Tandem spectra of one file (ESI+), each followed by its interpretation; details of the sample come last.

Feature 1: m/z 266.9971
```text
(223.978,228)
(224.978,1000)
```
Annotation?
Reads as inorganic or metal-containing ion. A better scan would help confirm this. RT 3342 s.

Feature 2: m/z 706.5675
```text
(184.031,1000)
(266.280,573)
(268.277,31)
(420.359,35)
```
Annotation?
Ion formula probably C39H81NO7P+. A better scan would help confirm this. RT 3328 s.

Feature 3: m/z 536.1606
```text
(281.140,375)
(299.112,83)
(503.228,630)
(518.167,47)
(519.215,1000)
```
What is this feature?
Reads as siloxane background ion. A better scan would help confirm this. RT 3335 s.

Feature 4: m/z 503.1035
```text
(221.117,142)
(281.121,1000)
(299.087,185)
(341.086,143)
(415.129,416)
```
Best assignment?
Reads as siloxane background ion. A better scan would help confirm this. RT 3341 s.

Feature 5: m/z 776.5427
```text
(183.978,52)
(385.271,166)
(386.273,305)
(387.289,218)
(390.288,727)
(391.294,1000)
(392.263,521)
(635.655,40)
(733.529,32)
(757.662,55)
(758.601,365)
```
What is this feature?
Ion formula probably C45H77NO7P+. What was isolated is the M+2 isotope of that ion. RT 3311 s.

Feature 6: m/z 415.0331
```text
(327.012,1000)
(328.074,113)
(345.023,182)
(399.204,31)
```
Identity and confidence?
Reads as inorganic or metal-containing ion. A better scan would help confirm this. RT 3340 s.

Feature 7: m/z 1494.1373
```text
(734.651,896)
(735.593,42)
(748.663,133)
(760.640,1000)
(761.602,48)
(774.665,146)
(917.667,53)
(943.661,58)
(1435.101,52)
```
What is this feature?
Ion formula probably C80H164N2NaO16P2+. Another ion of the same compound would help confirm this. Much of the strong signal is not assigned to this ion. RT 3310 s.

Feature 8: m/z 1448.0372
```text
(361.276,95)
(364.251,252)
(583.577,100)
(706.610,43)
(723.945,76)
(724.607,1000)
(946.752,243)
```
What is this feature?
Composition C82H149N2O14P2+; not identified further. Another ion of the same compound would help confirm this. Much of the strong signal is not assigned to this ion. RT 3327 s.

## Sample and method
Sample origin: Homo sapiens
MS platform: LTQ Orbitrap Velos
Sample metadata: material: Calu-3 2B4 cells; time: 7 hours; method: lipidomics, positive mode; treatment: MERS-CoV expressing RFP infection
Dataset: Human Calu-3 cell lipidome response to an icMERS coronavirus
